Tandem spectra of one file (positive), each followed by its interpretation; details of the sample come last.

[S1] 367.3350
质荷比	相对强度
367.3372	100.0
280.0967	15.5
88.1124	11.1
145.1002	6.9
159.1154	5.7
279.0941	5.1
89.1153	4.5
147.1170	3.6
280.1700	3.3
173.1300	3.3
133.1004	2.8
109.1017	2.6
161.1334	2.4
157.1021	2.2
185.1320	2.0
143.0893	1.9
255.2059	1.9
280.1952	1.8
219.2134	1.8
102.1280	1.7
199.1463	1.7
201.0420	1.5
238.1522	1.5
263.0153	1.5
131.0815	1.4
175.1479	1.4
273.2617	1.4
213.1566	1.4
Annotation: Fragments with one fitting formula: 161.1334 C12H17+, 157.1021 C12H13+, 147.1170 C11H15+, 109.1017 C8H13+, 102.1280 C6H16N+, 88.1124 C5H14N+. Retention time: 9.2 min.

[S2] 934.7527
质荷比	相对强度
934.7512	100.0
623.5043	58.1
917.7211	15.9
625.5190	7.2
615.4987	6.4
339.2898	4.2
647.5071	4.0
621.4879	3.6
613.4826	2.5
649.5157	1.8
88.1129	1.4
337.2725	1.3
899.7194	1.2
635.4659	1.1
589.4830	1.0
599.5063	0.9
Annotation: C59H100NO7+; most likely C59H96O7 as [M+NH4]+. No structure assigned. Class: Glycerolipids. Estimated probability 0.89. Retention time: 9.6 min.
Peaks:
934.7512: C59H100NO7+ precursor
917.7211: C59H97O7+ (NH3 lost)
647.5071: C43H67O4+
625.5190: C41H69O4+
623.5043: C41H67O4+
621.4879: C41H65O4+
615.4987: C39H67O5+
613.4826: C39H65O5+
339.2898: C21H39O3+

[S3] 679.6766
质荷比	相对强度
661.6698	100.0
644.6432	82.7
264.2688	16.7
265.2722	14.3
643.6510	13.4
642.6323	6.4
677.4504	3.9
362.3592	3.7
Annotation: Reads as inorganic or metal-containing ion. Estimated probability 0.80. Retention time: 9.2 min.

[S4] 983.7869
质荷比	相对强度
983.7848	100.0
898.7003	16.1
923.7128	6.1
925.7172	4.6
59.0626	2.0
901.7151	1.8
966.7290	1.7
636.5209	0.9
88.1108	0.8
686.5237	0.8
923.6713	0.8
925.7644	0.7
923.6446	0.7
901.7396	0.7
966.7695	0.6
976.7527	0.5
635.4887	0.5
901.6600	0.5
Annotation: Ion formula probably C63H103N2O6+. Another ion of the same compound would help confirm this. Estimated probability 0.88. Retention time: 9.8 min.
Peaks:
983.7848: C63H103N2O6+ precursor
925.7644: C62H101O5+ (CH2N2O lost)
925.7172: C60H95NO6+•
923.7128: C61H95O6+ (C2H8N2 lost)
901.7151: C61H93N2O3+ (C2H10O3 lost)
636.5209: C38H70NO6+

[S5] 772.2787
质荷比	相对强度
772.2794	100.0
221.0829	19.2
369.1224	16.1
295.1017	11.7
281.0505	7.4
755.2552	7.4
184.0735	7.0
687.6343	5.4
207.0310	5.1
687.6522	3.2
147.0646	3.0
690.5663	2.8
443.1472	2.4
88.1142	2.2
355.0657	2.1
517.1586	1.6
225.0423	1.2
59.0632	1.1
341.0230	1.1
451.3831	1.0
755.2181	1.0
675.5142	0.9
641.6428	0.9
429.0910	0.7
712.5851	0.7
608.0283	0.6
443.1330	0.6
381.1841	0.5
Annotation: Reads as siloxane background ion. Estimated probability 0.95. Retention time: 9.1 min.

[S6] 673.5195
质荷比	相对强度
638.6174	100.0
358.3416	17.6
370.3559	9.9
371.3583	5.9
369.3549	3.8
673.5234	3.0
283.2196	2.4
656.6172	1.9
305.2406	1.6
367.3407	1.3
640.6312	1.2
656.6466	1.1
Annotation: Reads as inorganic or metal-containing ion. A better scan would help confirm this. Estimated probability 0.65. Retention time: 9.2 min.

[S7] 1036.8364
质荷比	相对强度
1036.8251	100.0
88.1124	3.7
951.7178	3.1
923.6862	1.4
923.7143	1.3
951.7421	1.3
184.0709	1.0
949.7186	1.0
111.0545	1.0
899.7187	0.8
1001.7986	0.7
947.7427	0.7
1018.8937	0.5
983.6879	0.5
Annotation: Neutral losses: H2O + NH3 to 1001.7986. Fragments with one fitting formula: 88.1124 C5H14N+. Retention time: 9.7 min.

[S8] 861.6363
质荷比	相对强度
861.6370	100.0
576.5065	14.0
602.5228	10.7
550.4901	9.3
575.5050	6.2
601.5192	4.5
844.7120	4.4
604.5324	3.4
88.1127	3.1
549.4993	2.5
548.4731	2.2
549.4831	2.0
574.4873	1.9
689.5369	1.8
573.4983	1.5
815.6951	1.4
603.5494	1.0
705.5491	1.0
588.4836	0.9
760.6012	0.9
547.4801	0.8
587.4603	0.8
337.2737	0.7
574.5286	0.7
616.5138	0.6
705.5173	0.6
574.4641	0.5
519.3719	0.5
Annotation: Ion formula probably C53H90KO6+. Retention time: 9.6 min.
Peaks:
861.6370: C53H90KO6+ precursor
705.5491: C46H73O5+ (C7H17KO lost)
705.5173: C44H74KO4+ (C9H16O2 lost)
604.5324: C41H73K+•
601.5192: C39H69O4+
587.4603: C39H64KO+
576.5065: C39H69K+•
575.5050: C37H67O4+
574.4873: C39H67K+•
573.4983: C36H70KO2+
550.4901: C37H67K+•
549.4831: C37H66K+
548.4731: C37H65K+•
337.2737: C21H37O3+

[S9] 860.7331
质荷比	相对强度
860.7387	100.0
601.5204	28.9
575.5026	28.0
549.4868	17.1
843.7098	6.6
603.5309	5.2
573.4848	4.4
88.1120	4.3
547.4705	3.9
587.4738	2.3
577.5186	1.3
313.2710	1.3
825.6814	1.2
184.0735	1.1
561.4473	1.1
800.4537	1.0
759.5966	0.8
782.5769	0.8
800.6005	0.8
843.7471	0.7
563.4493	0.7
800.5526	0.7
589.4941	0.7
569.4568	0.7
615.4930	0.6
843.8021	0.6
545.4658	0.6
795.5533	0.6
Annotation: Ion formula probably C53H98NO7+. Retention time: 9.6 min.
Peaks:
860.7387: C53H98NO7+ precursor
843.7098: C53H95O7+ (NH3 lost)
603.5309: C39H71O4+
601.5204: C39H69O4+
577.5186: C37H69O4+
575.5026: C37H67O4+
573.4848: C37H65O4+
549.4868: C35H65O4+
547.4705: C35H63O4+

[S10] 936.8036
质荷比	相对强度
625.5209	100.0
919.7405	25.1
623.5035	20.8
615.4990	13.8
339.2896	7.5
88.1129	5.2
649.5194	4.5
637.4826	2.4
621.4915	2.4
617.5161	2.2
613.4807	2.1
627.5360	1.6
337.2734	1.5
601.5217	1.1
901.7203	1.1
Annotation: C60H106NO6+; most likely C60H102O6 as [M+NH4]+. No structure assigned. Estimated probability 0.81. Retention time: 9.7 min.
Peaks:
649.5194: C43H69O4+
625.5209: C41H69O4+
623.5035: C41H67O4+
615.4990: C39H67O5+
339.2896: C21H39O3+

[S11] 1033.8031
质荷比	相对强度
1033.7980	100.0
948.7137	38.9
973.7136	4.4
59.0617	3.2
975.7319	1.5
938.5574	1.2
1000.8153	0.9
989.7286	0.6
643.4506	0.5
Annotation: Ion formula probably C67H105N2O6+. Another ion of the same compound would help confirm this. Estimated probability 0.85. Retention time: 9.8 min.
Peaks:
1033.7980: C67H105N2O6+ precursor
973.7136: C64H95NO6+•
948.7137: C62H94NO6+ (C5H11N lost)

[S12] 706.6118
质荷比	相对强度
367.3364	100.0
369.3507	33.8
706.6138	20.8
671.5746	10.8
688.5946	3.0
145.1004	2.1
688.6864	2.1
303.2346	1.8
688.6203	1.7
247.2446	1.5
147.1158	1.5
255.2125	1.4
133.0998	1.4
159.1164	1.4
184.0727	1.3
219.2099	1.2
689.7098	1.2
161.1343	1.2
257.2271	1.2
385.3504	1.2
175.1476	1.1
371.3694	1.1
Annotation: Probably CE 20:4;O, C47H76O3, as [M+NH4]+. Estimated probability 0.73. Retention time: 9.2 min.
Peaks:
706.6138: C47H80NO3+ precursor
671.5746: C47H75O2+ (H2O + NH3 lost)
369.3507: C27H45+
367.3364: C27H43+

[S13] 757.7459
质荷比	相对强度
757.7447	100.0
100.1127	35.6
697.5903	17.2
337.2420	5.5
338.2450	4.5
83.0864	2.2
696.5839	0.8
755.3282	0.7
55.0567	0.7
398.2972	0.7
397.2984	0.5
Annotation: Fragments with one fitting formula: 100.1127 C6H14N+, 83.0864 C6H11+. Retention time: 9.2 min.

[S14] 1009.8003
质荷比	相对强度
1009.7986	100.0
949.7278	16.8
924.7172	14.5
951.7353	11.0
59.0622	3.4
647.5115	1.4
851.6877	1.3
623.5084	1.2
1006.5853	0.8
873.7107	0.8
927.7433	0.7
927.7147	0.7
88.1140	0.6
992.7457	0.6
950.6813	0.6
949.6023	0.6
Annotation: Ion formula probably C65H105N2O6+. Another ion of the same compound would help confirm this. Estimated probability 0.62. Retention time: 9.9 min.
Peaks:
1009.7986: C65H105N2O6+ precursor
951.7353: C62H97NO6+•
949.7278: C63H97O6+ (C2H8N2 lost)
927.7433: C61H99O6+ (C4H6N2 lost)
924.7172: C64H94NO3+ (CH11NO3 lost)

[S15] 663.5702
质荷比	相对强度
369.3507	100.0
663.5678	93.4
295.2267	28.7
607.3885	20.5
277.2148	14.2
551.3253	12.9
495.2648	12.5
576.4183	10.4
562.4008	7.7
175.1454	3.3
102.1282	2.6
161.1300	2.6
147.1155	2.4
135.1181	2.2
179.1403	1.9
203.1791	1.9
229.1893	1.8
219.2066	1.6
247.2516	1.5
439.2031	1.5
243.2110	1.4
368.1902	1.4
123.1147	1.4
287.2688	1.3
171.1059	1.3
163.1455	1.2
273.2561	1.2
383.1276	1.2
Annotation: Ion formula probably C45H75O3+. Another ion of the same compound would help confirm this. Estimated probability 0.75. Retention time: 9.4 min.
Peaks:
663.5678: C45H75O3+ precursor
369.3507: C27H45+
295.2267: C18H31O3+
277.2148: C18H29O2+

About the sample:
Organism: Rattus norvegicus
Method: RP LC-QTOF
Material: plasma
Treatment: untrained control
Sex: Male
Time: 4 week of age
Strain: high capacity runner (HCR)
Dataset: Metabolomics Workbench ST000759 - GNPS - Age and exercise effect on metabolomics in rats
